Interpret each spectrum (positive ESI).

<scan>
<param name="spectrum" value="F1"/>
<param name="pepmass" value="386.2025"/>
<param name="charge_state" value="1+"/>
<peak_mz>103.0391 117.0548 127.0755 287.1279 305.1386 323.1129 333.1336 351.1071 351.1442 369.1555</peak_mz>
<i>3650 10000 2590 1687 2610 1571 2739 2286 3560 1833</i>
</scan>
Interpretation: Tentatively COC(=O)COCCOCCOCCOCCOCCOCC(=O)O or a related isomer (C15H28O10, [M+NH4]+). Some main peaks are unassigned, so the spectrum may be mixed. Observed at 254 s.

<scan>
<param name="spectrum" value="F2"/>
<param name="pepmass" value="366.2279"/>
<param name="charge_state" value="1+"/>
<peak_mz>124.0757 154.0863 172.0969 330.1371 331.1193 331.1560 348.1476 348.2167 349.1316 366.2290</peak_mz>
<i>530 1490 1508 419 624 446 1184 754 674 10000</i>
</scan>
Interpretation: Composition C20H32NO5+; not identified further. Observed at 266 s.

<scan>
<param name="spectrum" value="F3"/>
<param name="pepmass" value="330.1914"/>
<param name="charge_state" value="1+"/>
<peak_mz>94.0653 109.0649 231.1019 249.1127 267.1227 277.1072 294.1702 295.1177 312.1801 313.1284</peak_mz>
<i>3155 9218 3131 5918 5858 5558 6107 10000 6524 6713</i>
<ion>"C6H8N+" "C7H9O+" "C14H15O3+ (C2H13NO3 lost)" "C14H17O4+ (C2H11NO2 lost)" "C14H19O5+ (C2H9NO lost)" "" "C16H24NO4+ (2 H2O lost)" "" "C16H26NO5+ (H2O lost)" ""</ion>
</scan>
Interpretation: Composition C16H28NO6+; not identified further. (p = 0.99). Observed at 270 s.

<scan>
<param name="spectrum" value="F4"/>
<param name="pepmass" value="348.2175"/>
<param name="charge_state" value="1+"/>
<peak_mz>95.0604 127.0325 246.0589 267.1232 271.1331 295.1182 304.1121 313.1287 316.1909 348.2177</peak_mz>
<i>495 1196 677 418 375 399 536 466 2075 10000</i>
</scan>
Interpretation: Ion formula probably C20H30NO4+. A better scan would help confirm this. Observed at 273 s.

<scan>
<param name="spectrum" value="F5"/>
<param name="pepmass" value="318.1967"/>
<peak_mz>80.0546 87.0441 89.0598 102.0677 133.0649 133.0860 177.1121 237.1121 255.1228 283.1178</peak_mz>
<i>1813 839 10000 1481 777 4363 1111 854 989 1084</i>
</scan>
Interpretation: By mass alone: 89.0598 C4H9O2+, 87.0441 C4H7O2+. Commonly read as 89.0598 (polyethylene glycol unit), though other structures fit. Observed at 285 s.

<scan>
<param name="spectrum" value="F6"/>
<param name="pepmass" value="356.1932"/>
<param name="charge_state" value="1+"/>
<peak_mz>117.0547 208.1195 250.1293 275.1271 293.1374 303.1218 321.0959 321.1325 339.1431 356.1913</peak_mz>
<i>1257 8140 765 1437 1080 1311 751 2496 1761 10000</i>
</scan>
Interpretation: Ion formula probably C14H30NO9+. A better scan would help confirm this. Observed at 285 s.

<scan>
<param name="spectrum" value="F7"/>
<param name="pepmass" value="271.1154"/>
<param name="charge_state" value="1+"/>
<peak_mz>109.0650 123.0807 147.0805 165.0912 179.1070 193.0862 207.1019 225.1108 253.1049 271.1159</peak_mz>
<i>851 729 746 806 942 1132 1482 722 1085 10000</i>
<ion>"C7H9O+ (C4H11NaO5 lost)" "" "C10H11O+ (CH9NaO5 lost)" "C10H13O2+ (CH7NaO4 lost)" "C11H15O2+ (H5NaO4 lost)" "C11H13O3+ (H7NaO3 lost)" "" "C10H18NaO4+ (CH2O2 lost)" "C11H18NaO5+ (H2O lost)" "C11H20NaO6+ precursor"</ion>
</scan>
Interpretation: Likely formula C11H20O6 ([M+Na]+, ion C11H20NaO6+). Another ion of the same compound would help confirm this. (p = 0.89). Observed at 290 s.

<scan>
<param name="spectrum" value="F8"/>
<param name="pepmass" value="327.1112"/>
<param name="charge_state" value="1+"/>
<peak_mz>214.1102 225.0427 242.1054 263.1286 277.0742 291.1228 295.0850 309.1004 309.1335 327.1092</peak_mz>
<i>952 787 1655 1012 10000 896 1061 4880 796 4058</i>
<ion>"" "C10H10ClN2O2+ (C5H10O2 lost)" "C14H14N2O2+•" "C15H19O4+ (HClN2 lost)" "C14H14ClN2O2+ (CH6O2 lost)" "" "C14H16ClN2O3+ (CH4O lost)" "C15H18ClN2O3+ (H2O lost)" "" "C15H20ClN2O4+ precursor"</ion>
</scan>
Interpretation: Likely formula C15H19ClN2O4 ([M+H]+, ion C15H20ClN2O4+). (p = 0.85). Observed at 292 s.

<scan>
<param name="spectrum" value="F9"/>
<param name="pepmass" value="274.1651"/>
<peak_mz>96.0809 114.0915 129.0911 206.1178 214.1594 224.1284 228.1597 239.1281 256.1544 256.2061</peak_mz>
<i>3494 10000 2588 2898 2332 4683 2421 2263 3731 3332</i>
<ion>"C6H10N+ (C7H14O5 lost)" "C6H12NO+ (C7H12O4 lost)" "C7H13O2+ (C6H11NO3 lost)" "C12H16NO2+ (CH8O3 lost)" "" "C12H18NO3+ (CH6O2 lost)" "C12H22NO3+ (CH2O2 lost)" "C13H19O4+ (H2O + NH3 lost)" "C13H22NO4+ (H2O lost)" ""</ion>
</scan>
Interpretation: [M+H]+ of C13H23NO5; best candidate, uncertain: 6-[(6-methoxy-6-oxohexyl)amino]-6-oxohexanoic acid, COC(=O)CCCCCNC(=O)CCCCC(=O)O. (p = 0.62). Observed at 296 s.
Chance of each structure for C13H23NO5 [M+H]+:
  6-[(6-methoxy-6-oxohexyl)amino]-6-oxohexanoic acid, COC(=O)CCCCCNC(=O)CCCCC(=O)O, p=0.62
  something else, p=0.38

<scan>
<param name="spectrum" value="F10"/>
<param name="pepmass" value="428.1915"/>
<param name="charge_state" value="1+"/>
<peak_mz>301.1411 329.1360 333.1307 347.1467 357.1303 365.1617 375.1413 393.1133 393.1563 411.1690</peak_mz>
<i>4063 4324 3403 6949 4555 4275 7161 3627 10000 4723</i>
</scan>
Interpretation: Composition C20H30NO9+; not identified further. A better scan would help confirm this. Observed at 296 s.

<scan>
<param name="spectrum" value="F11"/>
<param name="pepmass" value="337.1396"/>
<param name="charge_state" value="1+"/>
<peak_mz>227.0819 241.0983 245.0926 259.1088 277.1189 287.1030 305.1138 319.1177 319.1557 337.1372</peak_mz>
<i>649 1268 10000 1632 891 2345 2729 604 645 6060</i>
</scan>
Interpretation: Mass differences fit CH4O to 305.1138. Tentative formulas, best first: C16H21N2O6+ (69% of fragment height). Top candidate: [M+H]+ of C16H20N2O6. Assuming C16H21N2O6+: fragment formulas: 305.1138 C15H17N2O5+, 287.1030 C15H15N2O4+, 277.1189 C14H17N2O4+, 259.1088 C14H15N2O3+, 245.0926 C13H13N2O3+, 241.0983 C14H13N2O2+, 227.0819 C13H11N2O2+. Observed at 298 s.

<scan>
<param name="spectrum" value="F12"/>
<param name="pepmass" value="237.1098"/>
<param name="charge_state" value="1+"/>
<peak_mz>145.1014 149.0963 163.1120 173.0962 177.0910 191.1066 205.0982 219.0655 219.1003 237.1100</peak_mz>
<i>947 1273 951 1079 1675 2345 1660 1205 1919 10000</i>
<ion>"C11H13+ (H5NaO4 lost)" "C10H13O+ (CH5NaO3 lost)" "C11H15O+ (H3NaO3 lost)" "" "C11H13O2+ (H5NaO2 lost)" "" "" "" "C11H16NaO3+ (H2O lost)" "C11H18NaO4+ precursor"</ion>
</scan>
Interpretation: Composition C11H18NaO4+; not identified further. Another ion of the same compound would help confirm this. (p = 0.91). Observed at 298 s.

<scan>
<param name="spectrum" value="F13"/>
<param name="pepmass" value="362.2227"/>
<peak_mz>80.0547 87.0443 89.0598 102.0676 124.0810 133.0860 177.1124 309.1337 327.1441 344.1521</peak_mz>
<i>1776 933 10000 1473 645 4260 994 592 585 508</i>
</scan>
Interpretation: By mass alone: 133.0860 C6H13O3+, 89.0598 C4H9O2+, 87.0443 C4H7O2+. Commonly read as 133.0860 (polyethylene glycol unit), 89.0598 (polyethylene glycol unit), though other structures fit. Observed at 300 s.

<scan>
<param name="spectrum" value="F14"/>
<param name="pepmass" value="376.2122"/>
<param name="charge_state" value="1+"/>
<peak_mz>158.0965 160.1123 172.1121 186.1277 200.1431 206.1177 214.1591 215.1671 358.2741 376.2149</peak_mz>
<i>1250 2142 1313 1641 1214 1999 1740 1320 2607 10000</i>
<ion>"C11H12N+" "C11H14N+" "C12H14N+" "C13H16N+ (C8H14O5 lost)" "C14H18N+ (C7H12O5 lost)" "C12H16NO2+ (C9H14O3 lost)" "C15H20N+ (C6H10O5 lost)" "C15H21N+•" "" "C21H30NO5+ precursor"</ion>
</scan>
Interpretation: Ion formula probably C21H30NO5+. (p = 0.72). Observed at 302 s.

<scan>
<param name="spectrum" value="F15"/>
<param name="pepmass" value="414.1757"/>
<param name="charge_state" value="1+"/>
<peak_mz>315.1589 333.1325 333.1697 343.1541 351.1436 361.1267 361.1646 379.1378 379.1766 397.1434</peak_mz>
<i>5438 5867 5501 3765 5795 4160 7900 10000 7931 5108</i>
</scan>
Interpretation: Likely formula C19H24O9 ([M+NH4]+, ion C19H28NO9+). Observed at 319 s.

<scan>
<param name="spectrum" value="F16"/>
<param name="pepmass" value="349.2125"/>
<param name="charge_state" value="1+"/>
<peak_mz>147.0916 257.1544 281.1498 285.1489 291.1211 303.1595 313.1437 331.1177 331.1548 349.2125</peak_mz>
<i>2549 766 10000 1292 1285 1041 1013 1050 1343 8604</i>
<ion>"C9H11N2+" "C17H21O2+ (C2H8N2O2 lost)" "C14H21N2O4+ (C5H8 lost)" "C18H21O3+ (CH8N2O lost)" "" "C18H23O4+ (CH6N2 lost)" "" "" "" "C19H29N2O4+ precursor"</ion>
</scan>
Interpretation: Ion formula probably C19H29N2O4+. (p = 0.58). Observed at 320 s.

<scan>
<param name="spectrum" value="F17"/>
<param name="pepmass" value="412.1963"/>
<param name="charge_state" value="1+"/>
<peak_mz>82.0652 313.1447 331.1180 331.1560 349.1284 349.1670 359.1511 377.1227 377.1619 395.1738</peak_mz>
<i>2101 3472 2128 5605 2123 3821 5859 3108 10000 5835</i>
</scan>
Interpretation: Composition C20H30NO8+; not identified further. Observed at 322 s.

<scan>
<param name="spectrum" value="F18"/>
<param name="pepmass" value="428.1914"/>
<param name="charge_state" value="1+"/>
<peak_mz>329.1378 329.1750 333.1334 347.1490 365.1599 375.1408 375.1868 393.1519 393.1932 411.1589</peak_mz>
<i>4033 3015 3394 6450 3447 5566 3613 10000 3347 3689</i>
<ion>"C19H21O5+ (CH9NO4 lost)" "" "C18H21O6+ (C2H9NO3 lost)" "C19H23O6+ (CH7NO3 lost)" "C19H25O7+ (CH5NO2 lost)" "" "" "" "" ""</ion>
</scan>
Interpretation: Likely formula C20H26O9 ([M+NH4]+, ion C20H30NO9+). (p = 0.95). Observed at 339 s.

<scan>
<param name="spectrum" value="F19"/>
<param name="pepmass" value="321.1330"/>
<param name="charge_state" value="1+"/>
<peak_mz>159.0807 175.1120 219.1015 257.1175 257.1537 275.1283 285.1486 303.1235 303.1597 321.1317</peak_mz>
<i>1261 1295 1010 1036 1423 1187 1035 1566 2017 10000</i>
<ion>"C11H11O+ (C6H10O5 lost)" "C12H15O+ (C5H6O5 lost)" "C13H15O3+ (C4H6O3 lost)" "C16H17O3+ (CH2O2 + H2O lost)" "" "C16H19O4+ (CH2O2 lost)" "" "C17H19O5+ (H2O lost)" "" "C17H21O6+ precursor"</ion>
</scan>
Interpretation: Likely formula C17H20O6 ([M+H]+, ion C17H21O6+). (p = 0.85). Observed at 341 s.

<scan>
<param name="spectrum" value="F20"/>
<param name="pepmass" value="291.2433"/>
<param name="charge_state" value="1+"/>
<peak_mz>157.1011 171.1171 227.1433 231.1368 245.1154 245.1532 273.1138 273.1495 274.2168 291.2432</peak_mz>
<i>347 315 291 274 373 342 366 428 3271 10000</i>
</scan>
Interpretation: Mass differences fit NH3 to 274.2168. Tentative formulas, best first: C18H31N2O+ (33% of fragment height). Top candidate: [M+H]+ of C18H30N2O. Assuming C18H31N2O+: fragments: 274.2168 C18H28NO+, 157.1011 C12H13+. Observed at 349 s.

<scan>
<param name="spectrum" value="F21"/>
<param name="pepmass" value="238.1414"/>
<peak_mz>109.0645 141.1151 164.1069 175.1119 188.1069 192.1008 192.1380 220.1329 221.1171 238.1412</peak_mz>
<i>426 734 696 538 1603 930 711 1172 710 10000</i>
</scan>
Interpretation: Composition C11H21NNaO3+; not identified further. Another ion of the same compound would help confirm this. Observed at 350 s.

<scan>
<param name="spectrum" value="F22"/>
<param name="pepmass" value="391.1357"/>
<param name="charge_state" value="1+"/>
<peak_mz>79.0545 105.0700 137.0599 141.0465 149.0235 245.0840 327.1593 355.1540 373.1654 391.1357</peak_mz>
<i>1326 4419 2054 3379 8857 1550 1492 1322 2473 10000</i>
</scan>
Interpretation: By mass alone: 137.0599 C8H9O2+, 105.0700 C8H9+, 79.0545 C6H7+. Observed at 356 s.

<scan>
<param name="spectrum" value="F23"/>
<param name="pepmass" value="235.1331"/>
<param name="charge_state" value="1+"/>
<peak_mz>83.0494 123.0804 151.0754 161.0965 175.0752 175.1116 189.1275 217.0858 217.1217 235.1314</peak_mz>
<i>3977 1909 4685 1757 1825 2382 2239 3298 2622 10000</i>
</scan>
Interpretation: Mass differences fit H2O to 217.1217, CH2O2 to 189.1275, C2H4O2 to 175.1116. By mass alone: 151.0754 C9H11O2+, 83.0494 C5H7O+. Observed at 361 s.

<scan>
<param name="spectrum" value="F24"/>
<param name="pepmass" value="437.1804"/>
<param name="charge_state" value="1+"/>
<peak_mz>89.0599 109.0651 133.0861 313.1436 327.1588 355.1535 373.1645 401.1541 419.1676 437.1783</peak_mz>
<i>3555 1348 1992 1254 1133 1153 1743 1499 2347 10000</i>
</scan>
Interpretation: Mass differences fit CH2O2 + H2O to 373.1645. By mass alone: 133.0861 C6H13O3+, 109.0651 C7H9O+, 89.0599 C4H9O2+. Commonly read as 133.0861 (polyethylene glycol unit), 89.0599 (polyethylene glycol unit), though other structures fit. Observed at 365 s.

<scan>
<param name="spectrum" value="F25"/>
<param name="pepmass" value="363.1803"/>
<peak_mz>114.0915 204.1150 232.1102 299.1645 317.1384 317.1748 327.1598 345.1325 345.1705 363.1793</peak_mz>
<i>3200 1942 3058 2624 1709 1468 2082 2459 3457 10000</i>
<ion>"" "C13H16O2+•" "C14H16O3+•" "C19H23O3+ (CH2O2 + H2O lost)" "C18H21O5+ (C2H6O lost)" "C19H25O4+ (CH2O2 lost)" "C20H23O4+ (2 H2O lost)" "" "C20H25O5+ (H2O lost)" "C20H27O6+ precursor"</ion>
</scan>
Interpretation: Likely formula C20H26O6 ([M+H]+, ion C20H27O6+). (p = 0.87). Observed at 365 s.

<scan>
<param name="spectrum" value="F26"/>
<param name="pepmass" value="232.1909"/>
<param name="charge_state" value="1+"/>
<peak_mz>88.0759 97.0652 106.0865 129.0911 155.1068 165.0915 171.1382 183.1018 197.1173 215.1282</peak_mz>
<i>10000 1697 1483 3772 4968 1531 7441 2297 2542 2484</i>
<ion>"C4H10NO+ (C8H16O2 lost)" "C6H9O+ (C6H17NO2 lost)" "C4H12NO2+ (C8H14O lost)" "C7H13O2+ (C5H13NO lost)" "C9H15O2+ (C3H11NO lost)" "" "C10H19O2+ (C2H7NO lost)" "" "" ""</ion>
</scan>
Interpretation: Likely formula C12H25NO3 ([M+H]+, ion C12H26NO3+). (p = 0.87). Observed at 371 s.
Chance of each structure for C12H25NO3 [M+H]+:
  N,N-bis(2-hydroxyethyl)octanamide, CCCCCCCC(=O)N(CCO)CCO, p=0.42
  something else, p=0.58

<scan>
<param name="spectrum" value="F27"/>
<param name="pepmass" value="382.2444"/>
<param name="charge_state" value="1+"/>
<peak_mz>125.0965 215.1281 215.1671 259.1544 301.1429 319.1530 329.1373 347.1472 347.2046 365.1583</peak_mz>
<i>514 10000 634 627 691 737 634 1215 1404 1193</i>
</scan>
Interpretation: Likely formula C17H32O8 ([M+NH4]+, ion C17H36NO8+). Some main peaks are unassigned, so the spectrum may be mixed. Observed at 374 s.

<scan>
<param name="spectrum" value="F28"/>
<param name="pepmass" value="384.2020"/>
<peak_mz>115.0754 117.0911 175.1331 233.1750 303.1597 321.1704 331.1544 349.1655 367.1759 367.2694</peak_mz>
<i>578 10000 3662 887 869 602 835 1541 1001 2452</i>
<ion>"C6H11O2+" "C6H13O2+" "C9H19O3+" "C12H25O4+ (C7H5NO3 lost)" "C18H23O4+ (CH7NO3 lost)" "C18H25O5+ (CH5NO2 lost)" "C19H23O5+ (2 H2O + NH3 lost)" "C19H25O6+ (H2O + NH3 lost)" "C19H27O7+ (NH3 lost)" ""</ion>
</scan>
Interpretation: Likely formula C19H26O7 ([M+NH4]+, ion C19H30NO7+). (p = 0.89). Observed at 376 s.

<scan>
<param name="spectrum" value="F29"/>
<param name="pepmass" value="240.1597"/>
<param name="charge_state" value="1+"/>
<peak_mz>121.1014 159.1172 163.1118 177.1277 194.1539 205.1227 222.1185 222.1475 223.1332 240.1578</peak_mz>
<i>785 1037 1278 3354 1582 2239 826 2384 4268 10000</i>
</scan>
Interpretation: Mass differences fit NH3 to 223.1332, H2O + NH3 to 205.1227, CH2O2 to 194.1539. By mass alone: 163.1118 C11H15O+, 121.1014 C9H13+. Observed at 377 s.

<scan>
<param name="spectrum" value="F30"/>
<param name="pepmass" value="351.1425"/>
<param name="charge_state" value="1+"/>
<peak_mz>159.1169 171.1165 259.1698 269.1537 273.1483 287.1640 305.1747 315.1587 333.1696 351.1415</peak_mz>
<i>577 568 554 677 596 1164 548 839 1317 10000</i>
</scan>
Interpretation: Likely calcium adduct ion: CaC16H27N2O2S+. (p = 0.53). Observed at 409 s.

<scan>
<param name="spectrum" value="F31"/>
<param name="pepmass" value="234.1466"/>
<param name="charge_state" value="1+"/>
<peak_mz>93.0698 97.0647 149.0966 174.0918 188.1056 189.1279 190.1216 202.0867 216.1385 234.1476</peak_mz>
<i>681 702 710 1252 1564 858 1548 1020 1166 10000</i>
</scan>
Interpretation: Composition C12H21NNaO2+; not identified further. Another ion of the same compound would help confirm this. Observed at 411 s.

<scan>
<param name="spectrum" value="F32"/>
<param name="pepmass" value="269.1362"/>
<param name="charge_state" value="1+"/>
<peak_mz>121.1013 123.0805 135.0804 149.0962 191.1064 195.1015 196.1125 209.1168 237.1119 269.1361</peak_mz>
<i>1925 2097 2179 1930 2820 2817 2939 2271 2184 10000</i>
<ion>"C9H13+ (C3H9NaO5 lost)" "" "C9H11O+ (C3H11NaO4 lost)" "C10H13O+ (C2H9NaO4 lost)" "C12H15O2+ (H7NaO3 lost)" "C11H15O3+ (CH7NaO2 lost)" "" "C12H17O3+ (H5NaO2 lost)" "" "C12H22NaO5+ precursor"</ion>
</scan>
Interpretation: Composition C12H22NaO5+; not identified further. Another ion of the same compound would help confirm this. (p = 0.95). Observed at 415 s.

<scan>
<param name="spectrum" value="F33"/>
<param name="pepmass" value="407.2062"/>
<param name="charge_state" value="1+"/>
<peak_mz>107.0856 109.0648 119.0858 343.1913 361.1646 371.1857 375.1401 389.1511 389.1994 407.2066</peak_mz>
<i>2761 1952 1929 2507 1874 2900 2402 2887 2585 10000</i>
<ion>"C8H11+" "C7H9O+" "C9H11+" "C21H27O4+ (CH2O2 + H2O lost)" "C20H25O6+ (C2H6O lost)" "C22H27O5+ (2 H2O lost)" "" "" "" "C22H31O7+ precursor"</ion>
</scan>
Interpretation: Ion formula probably C22H31O7+. (p = 0.78). Observed at 425 s.

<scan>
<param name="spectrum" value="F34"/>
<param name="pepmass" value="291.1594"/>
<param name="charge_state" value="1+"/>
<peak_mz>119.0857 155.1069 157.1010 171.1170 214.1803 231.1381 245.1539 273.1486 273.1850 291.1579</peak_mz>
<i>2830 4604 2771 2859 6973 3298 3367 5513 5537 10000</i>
<ion>"C9H11+ (C8H12O4 lost)" "C9H15O2+ (C8H8O2 lost)" "C12H13+ (C5H10O4 lost)" "C13H15+ (C4H8O4 lost)" "" "C15H19O2+ (C2H4O2 lost)" "C16H21O2+ (CH2O2 lost)" "C17H21O3+ (H2O lost)" "" "C17H23O4+ precursor"</ion>
</scan>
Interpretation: Composition C17H23O4+; not identified further. (p = 1.00). Observed at 460 s.

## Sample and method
Source given for the study: environmental samples
MS platform: Q Exactive
Material: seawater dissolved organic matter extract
Setting: dark incubation experiment
Time: initial
Extract: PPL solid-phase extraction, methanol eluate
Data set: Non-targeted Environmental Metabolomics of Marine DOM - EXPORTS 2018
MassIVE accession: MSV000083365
